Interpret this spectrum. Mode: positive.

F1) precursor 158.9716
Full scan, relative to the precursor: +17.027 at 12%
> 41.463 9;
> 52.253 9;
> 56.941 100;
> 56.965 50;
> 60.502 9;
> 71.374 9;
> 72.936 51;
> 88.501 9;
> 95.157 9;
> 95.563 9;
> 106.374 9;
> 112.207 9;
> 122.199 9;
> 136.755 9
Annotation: Likely inorganic or metal-containing ion. A better scan would help confirm this. (p = 0.77). RT = 23.8 min Energy setting: 20.

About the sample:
Organism or sample type: Homo sapiens
Mass spectrometer: Bruker TIMS tof MS
Extract: untreated raw urine
Material: urine
This injection: chromatography: Reversed phase; Bruker Intensity Solo 1.8 C18-2 (2.1 × 100 mm 1.8 μm 90 Å); factor: Metabolite peak Area
Dataset: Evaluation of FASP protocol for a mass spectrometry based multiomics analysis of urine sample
